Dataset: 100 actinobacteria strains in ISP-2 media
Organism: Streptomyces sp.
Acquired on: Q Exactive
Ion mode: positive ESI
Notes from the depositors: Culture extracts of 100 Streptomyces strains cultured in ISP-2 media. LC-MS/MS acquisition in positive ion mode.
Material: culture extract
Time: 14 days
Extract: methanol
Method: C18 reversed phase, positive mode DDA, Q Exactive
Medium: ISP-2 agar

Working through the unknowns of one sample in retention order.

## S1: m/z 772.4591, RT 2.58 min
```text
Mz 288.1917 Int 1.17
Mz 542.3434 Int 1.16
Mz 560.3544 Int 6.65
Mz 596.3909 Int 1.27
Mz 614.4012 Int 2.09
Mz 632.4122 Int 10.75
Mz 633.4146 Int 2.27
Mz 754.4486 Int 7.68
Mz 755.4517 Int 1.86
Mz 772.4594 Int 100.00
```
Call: Mass differences fit H2O to 754.4486.

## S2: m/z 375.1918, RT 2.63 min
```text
Mz 215.1392 Int 70.02 C10H19N2O3+
Mz 243.1340 Int 74.02 C11H19N2O4+
Mz 255.0652 Int 41.72
Mz 271.0600 Int 32.10
Mz 297.1598 Int 31.03 C18H21N2O2+ loss of C2H6O3
Mz 312.1595 Int 34.52 C19H22NO3+ loss of CH5NO2
Mz 315.1703 Int 100.00 C18H23N2O3+ loss of C2H4O2
Mz 317.0652 Int 35.91
Mz 335.0891 Int 66.70
Mz 375.1917 Int 37.16 C20H27N2O5+ (precursor)
```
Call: Likely formula C20H26N2O5 ([M+H]+, ion C20H27N2O5+). Confidence 0.74.

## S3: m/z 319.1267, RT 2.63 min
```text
Mz 130.0498 Int 1.30 C5H8NO3+
Mz 188.0706 Int 8.53 C11H10NO2+
Mz 189.0738 Int 1.97
Mz 205.0972 Int 9.00 C11H13N2O2+
Mz 206.1008 Int 2.10
Mz 231.1105 Int 18.37 C11H16N2NaO2+ loss of C3H4O3
Mz 232.0946 Int 2.51 C11H15NNaO3+ loss of C3H5NO2
Mz 277.1158 Int 1.94 C12H18N2NaO4+ loss of C2H2O
Mz 301.1164 Int 1.57 C14H18N2NaO4+ loss of H2O
Mz 319.1266 Int 100.00 C14H20N2NaO5+ (precursor)
```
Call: Likely formula C14H20N2O5 ([M+Na]+, ion C14H20N2NaO5+). Confidence 0.85.

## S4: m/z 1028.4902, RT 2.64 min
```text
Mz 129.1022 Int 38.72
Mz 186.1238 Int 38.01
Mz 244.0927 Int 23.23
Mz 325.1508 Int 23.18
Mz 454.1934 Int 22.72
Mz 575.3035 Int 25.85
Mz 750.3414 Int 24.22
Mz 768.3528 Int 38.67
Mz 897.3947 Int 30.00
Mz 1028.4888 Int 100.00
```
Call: Small ions: 129.1022 C6H13N2O+.

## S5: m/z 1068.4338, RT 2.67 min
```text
Mz 127.0390 Int 14.88 C6H7O3+
Mz 128.0707 Int 9.79
Mz 145.0496 Int 9.44 C6H9O4+
Mz 146.0812 Int 66.46
Mz 159.0653 Int 12.01 C7H11O4+
Mz 177.0758 Int 69.24 C7H13O5+
Mz 178.0792 Int 7.50
Mz 286.1288 Int 7.58 C13H20NO6+
Mz 304.1392 Int 100.00 C13H22NO7+
Mz 305.1425 Int 5.82
```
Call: Best ion formula, uncertain: C43H74NO29+. Confidence 0.51.

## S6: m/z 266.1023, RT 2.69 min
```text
Mz 101.0234 Int 10.94 C4H5O3+ (*C(=O)CCC(=O)O)
Mz 120.0808 Int 100.00 C8H10N+ phenylalanine immonium
Mz 121.0841 Int 3.74
Mz 131.0491 Int 3.75
Mz 144.0808 Int 4.91 C10H10N+
Mz 166.0863 Int 29.37 C9H12NO2+ (*NC(Cc1ccccc1)C(=O)O)
Mz 202.0862 Int 44.14 C12H12NO2+ loss of CH2O2 + H2O
Mz 220.0969 Int 12.27 C12H14NO3+ loss of CH2O2
Mz 230.0812 Int 7.53 C13H12NO3+ loss of 2 H2O
Mz 248.0917 Int 9.82 C13H14NO4+ loss of H2O
```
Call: Likely N-succinyl-phenylalanine, O=C(O)CCC(=O)NC(Cc1ccccc1)C(=O)O (C13H15NO5, [M+H]+). Likely class: Carboxylic acids and derivatives. Confidence 0.74.
Ranked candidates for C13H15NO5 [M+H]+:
  N-succinyl-phenylalanine, O=C(O)CCC(=O)NC(Cc1ccccc1)C(=O)O (74%)
  other (26%)

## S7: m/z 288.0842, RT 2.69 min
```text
Mz 141.0159 Int 24.78 C4H6NaO4+
Mz 142.0629 Int 10.52 C8H9NNa+
Mz 188.0682 Int 31.32 C9H11NNaO2+
Mz 195.0765 Int 9.28
Mz 226.1227 Int 7.17
Mz 244.0967 Int 3.14
Mz 244.1658 Int 9.70
Mz 246.1125 Int 3.54
Mz 246.1320 Int 4.03
Mz 288.0843 Int 100.00 C13H15NNaO5+ (precursor)
```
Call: Likely N-succinyl-phenylalanine, O=C(O)CCC(=O)NC(Cc1ccccc1)C(=O)O (C13H15NO5, [M+Na]+). Likely class: Carboxylic acids and derivatives. Confidence 0.71.
Ranked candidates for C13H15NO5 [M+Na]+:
  N-succinyl-phenylalanine, O=C(O)CCC(=O)NC(Cc1ccccc1)C(=O)O (71%)
  other (29%)

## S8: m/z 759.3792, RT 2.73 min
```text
Mz 128.0706 Int 11.16 C6H10NO2+
Mz 146.0812 Int 84.47 C6H12NO3+
Mz 147.0846 Int 10.53
Mz 168.1019 Int 9.94 C9H14NO2+
Mz 201.1234 Int 37.74 C9H17N2O3+
Mz 279.1342 Int 7.82
Mz 304.1391 Int 100.00
Mz 305.1427 Int 30.79
Mz 306.1444 Int 7.65
Mz 401.2397 Int 26.73
```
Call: Best ion formula, uncertain: C33H55N6O14+. This scan alone may not settle the call. Confidence 0.77.

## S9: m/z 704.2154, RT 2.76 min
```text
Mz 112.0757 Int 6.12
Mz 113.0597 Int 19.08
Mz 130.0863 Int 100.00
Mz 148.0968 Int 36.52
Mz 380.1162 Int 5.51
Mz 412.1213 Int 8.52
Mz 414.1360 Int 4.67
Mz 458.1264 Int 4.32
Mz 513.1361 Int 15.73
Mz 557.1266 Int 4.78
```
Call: Small ions: 148.0968 C6H14NO3+, 130.0863 C6H12NO2+, 113.0597 C6H9O2+, 112.0757 C6H10NO+.

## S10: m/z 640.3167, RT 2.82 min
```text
Mz 129.1020 Int 2.55 C6H13N2O+
Mz 240.0845 Int 5.15
Mz 278.1498 Int 4.70 C14H20N3O3+
Mz 323.2058 Int 5.25
Mz 340.1854 Int 3.41
Mz 423.2225 Int 5.31
Mz 440.1999 Int 13.98
Mz 540.3007 Int 25.54
Mz 541.3035 Int 4.29
Mz 640.3167 Int 100.00 C27H47N5NaO11+ (precursor)
```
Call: Likely formula C27H47N5O11 ([M+Na]+, ion C27H47N5NaO11+). Confidence 0.82.

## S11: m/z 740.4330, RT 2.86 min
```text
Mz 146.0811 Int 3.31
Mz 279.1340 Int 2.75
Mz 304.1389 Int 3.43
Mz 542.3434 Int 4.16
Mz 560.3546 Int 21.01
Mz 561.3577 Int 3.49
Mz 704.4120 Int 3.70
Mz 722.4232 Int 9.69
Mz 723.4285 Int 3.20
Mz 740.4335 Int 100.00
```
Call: Mass differences fit H2O to 722.4232, 2 H2O to 704.4120. Small ions: 146.0811 C6H12NO3+.

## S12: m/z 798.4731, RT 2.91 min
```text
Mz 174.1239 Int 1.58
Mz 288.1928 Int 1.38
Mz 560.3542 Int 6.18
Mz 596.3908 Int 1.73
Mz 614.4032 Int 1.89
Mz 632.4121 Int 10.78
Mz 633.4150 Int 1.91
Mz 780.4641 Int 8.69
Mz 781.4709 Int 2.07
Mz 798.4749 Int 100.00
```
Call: Mass differences fit H2O to 780.4641.

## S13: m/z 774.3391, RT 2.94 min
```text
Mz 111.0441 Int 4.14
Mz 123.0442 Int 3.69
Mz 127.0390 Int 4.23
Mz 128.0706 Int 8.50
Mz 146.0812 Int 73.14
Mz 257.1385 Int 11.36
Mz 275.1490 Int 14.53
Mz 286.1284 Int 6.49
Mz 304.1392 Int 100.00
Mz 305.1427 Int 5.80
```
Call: Small ions: 146.0812 C6H12NO3+, 128.0706 C6H10NO2+.

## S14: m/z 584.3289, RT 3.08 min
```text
Mz 159.1169 Int 12.61 C12H15+
Mz 166.0863 Int 99.46 C9H12NO2+
Mz 183.1129 Int 12.07 C9H15N2O2+
Mz 184.0969 Int 100.00 C9H14NO3+
Mz 187.1118 Int 23.06 C13H15O+
Mz 201.1233 Int 79.25 C9H17N2O3+
Mz 283.1289 Int 90.23 C13H19N2O5+
Mz 301.1394 Int 50.49 C13H21N2O6+
Mz 401.2396 Int 23.05 C18H33N4O6+
Mz 483.2453 Int 16.09 C22H35N4O8+
```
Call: Likely formula C27H45N5O9 ([M+H]+, ion C27H46N5O9+). Confidence 0.77.

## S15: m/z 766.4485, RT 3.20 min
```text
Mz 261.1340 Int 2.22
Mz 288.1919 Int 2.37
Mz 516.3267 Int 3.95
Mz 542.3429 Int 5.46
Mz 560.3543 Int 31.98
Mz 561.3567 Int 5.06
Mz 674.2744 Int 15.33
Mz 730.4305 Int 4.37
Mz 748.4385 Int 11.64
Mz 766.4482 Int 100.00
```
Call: Mass differences fit H2O to 748.4385.

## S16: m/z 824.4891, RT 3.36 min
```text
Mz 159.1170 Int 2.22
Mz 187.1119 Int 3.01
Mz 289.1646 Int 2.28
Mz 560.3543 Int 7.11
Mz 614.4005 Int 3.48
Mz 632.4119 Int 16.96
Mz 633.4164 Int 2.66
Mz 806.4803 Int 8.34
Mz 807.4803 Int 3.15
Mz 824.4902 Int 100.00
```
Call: Mass differences fit H2O to 806.4803. Small ions: 159.1170 C12H15+.

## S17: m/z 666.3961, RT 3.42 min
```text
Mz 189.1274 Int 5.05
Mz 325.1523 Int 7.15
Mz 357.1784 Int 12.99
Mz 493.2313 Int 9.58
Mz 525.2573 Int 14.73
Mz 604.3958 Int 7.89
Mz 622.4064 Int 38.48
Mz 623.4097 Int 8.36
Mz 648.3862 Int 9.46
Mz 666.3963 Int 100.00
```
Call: Tentative formulas, best first: C34H56N3O10+, score 0.29. Mass differences fit H2O to 648.3862, CO2 to 622.4064.

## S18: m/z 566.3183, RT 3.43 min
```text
Mz 138.0914 Int 2.88
Mz 165.1024 Int 8.77 C9H13N2O+
Mz 166.0863 Int 100.00 C9H12NO2+
Mz 167.0896 Int 5.71
Mz 183.1129 Int 9.20 C9H15N2O2+
Mz 184.0967 Int 2.71
Mz 201.1234 Int 8.81 C9H17N2O3+
Mz 283.1288 Int 55.57 C13H19N2O5+
Mz 284.1319 Int 3.86
Mz 483.2455 Int 13.13 C22H35N4O8+ loss of C5H9N
```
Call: Best ion formula, uncertain: C27H44N5O8+. Another ion of the same compound would help confirm this. Confidence 0.66.

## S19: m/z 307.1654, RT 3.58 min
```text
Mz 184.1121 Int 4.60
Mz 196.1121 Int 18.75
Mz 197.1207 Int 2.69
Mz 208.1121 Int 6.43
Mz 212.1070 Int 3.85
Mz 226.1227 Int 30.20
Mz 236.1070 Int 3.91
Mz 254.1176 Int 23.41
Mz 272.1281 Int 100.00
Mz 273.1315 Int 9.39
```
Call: Reads as metal adduct ion. Confidence 0.51.

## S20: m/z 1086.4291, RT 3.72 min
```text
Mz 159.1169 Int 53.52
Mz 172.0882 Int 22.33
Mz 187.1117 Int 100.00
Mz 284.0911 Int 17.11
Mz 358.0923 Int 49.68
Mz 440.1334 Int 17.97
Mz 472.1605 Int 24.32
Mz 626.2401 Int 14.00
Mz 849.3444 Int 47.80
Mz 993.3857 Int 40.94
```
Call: Small ions: 159.1169 C12H15+.

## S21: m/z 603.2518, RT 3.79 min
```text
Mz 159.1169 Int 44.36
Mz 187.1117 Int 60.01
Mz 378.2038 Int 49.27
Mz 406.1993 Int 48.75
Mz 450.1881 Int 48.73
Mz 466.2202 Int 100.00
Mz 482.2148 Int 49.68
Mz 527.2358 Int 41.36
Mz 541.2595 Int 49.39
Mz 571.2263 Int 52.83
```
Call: Mass differences fit CH4O to 571.2263. Small ions: 159.1169 C12H15+.

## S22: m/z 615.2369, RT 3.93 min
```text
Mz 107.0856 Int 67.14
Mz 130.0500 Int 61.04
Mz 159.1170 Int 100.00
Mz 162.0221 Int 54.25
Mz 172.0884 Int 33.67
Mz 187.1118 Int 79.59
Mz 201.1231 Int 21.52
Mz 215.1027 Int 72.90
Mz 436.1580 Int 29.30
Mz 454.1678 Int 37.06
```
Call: Tentative formulas, best first: C31H39N2O9S+, score 0.10. Small ions: 159.1170 C12H15+, 130.0500 C5H8NO3+, 107.0856 C8H11+.

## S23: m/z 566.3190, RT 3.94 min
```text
Mz 165.1024 Int 8.71 C9H13N2O+
Mz 166.0864 Int 100.00 C9H12NO2+
Mz 167.0896 Int 5.15
Mz 183.1129 Int 8.97 C9H15N2O2+
Mz 189.1274 Int 4.57 C13H17O+
Mz 201.1233 Int 8.17 C9H17N2O3+
Mz 250.0899 Int 3.75
Mz 283.1290 Int 59.91 C13H19N2O5+
Mz 284.1323 Int 5.26
Mz 483.2454 Int 12.55 C22H35N4O8+ loss of C5H9N
```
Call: Likely formula C27H40N4O8 ([M+NH4]+, ion C27H44N5O8+). This scan alone may not settle the call. Confidence 0.89.

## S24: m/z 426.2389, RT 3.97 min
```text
Mz 118.0651 Int 5.94 C8H8N+
Mz 130.0652 Int 40.72 C9H8N+
Mz 144.0808 Int 6.49 C10H10N+
Mz 172.0758 Int 36.67 C11H10NO+
Mz 190.0863 Int 100.00 C11H12NO2+
Mz 191.0896 Int 5.67
Mz 202.0863 Int 22.39 C12H12NO2+
Mz 206.0449 Int 38.35 C10H8NO4+
Mz 207.0482 Int 7.60
Mz 256.1334 Int 6.62 C16H18NO2+
```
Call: Best ion formula, uncertain: C24H32N3O4+. Confidence 0.68.

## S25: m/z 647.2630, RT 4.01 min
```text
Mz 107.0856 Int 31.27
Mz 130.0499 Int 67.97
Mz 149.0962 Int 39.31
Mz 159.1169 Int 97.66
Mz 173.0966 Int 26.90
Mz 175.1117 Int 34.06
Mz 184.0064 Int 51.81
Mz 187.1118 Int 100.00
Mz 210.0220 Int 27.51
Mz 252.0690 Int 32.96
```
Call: Tentative formulas, best first: C32H43N2O10S+, score 0.11. Small ions: 159.1169 C12H15+, 149.0962 C10H13O+, 130.0499 C5H8NO3+, 107.0856 C8H11+.

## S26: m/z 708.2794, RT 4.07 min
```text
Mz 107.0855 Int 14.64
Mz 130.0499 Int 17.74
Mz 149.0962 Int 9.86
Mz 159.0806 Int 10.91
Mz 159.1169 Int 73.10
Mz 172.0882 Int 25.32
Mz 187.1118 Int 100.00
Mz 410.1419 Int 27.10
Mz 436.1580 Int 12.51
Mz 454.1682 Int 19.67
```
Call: Small ions: 159.1169 C12H15+, 149.0962 C10H13O+, 130.0499 C5H8NO3+, 107.0855 C8H11+.

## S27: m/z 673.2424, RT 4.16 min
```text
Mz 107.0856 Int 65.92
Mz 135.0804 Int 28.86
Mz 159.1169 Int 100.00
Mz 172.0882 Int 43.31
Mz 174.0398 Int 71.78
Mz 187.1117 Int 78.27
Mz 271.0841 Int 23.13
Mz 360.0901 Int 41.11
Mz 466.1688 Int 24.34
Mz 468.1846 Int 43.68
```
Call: Tentative formulas, best first: C33H41N2O11S+, score 0.10. Small ions: 159.1169 C12H15+, 107.0856 C8H11+.

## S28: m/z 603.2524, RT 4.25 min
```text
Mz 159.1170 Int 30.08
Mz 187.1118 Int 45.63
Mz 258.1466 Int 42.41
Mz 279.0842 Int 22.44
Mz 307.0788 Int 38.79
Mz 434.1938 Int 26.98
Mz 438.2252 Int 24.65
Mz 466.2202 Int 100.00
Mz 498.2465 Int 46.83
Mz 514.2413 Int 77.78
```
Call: Small ions: 159.1170 C12H15+.

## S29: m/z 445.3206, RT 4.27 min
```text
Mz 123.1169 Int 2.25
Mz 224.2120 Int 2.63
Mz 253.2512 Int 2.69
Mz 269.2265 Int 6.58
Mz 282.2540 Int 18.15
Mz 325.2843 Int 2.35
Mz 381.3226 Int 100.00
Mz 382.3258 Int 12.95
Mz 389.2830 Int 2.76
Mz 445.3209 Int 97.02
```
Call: Tentative formulas, best first: C22H45N4O3S+, score 0.10.

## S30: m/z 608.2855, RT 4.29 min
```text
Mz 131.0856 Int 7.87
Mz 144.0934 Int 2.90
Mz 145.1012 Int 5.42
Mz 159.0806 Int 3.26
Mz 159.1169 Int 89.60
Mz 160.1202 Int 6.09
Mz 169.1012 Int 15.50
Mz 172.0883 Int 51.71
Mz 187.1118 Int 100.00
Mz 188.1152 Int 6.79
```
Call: Small ions: 169.1012 C13H13+, 159.1169 C12H15+, 145.1012 C11H13+, 131.0856 C10H11+.

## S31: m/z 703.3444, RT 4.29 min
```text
Mz 159.0805 Int 10.02 C11H11O+
Mz 159.1169 Int 72.90 C12H15+
Mz 172.0883 Int 22.99 C12H12O+•
Mz 187.1118 Int 100.00 C13H15O+
Mz 188.1150 Int 10.34
Mz 382.1648 Int 10.02 C22H24NO5+
Mz 500.2434 Int 32.45
Mz 518.2537 Int 35.21 C28H38O9+•
Mz 560.2643 Int 24.87 C33H38NO7+
Mz 578.2753 Int 14.15 C33H40NO8+
```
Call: Best ion formula, uncertain: C36H51N2O12+. Confidence 0.72.

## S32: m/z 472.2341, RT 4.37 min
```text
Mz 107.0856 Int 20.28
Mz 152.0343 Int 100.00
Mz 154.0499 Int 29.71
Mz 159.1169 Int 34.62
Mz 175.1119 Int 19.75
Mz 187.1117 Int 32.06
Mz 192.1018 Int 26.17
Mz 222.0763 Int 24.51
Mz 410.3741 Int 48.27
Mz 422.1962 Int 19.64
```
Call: Small ions: 159.1169 C12H15+, 154.0499 C7H8NO3+, 107.0856 C8H11+.

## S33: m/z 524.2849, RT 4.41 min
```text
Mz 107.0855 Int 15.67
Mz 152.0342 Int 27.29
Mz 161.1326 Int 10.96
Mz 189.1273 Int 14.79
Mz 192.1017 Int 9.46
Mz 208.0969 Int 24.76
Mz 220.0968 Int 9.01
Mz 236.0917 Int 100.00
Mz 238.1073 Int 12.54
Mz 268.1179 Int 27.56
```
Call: Tentative formulas, best first: C27H42NO9+, score 0.77. Assuming C27H42NO9+: fragment formulas: 268.1179 C13H18NO5+, 238.1073 C12H16NO4+, 236.0917 C12H14NO4+, 220.0968 C12H14NO3+, 208.0969 C11H14NO3+, 192.1017 C11H14NO2+, 189.1273 C13H17O+, 161.1326 C12H17+, 152.0342 C7H6NO3+, 107.0855 C8H11+.

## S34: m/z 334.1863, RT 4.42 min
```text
Mz 101.0598 Int 71.24 C5H9O2+
Mz 109.0649 Int 62.35 C7H9O+
Mz 111.0806 Int 43.53 C7H11O+
Mz 113.0597 Int 100.00 C6H9O2+
Mz 115.0754 Int 54.35 C6H11O2+
Mz 123.0804 Int 54.44 C8H11O+
Mz 131.0703 Int 89.99 C6H11O3+
Mz 169.0860 Int 51.32 C9H13O3+
Mz 271.2057 Int 48.10
Mz 278.0936 Int 47.56
```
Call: Likely formula C15H24O7 ([M+NH4]+, ion C15H28NO7+). Confidence 0.85.
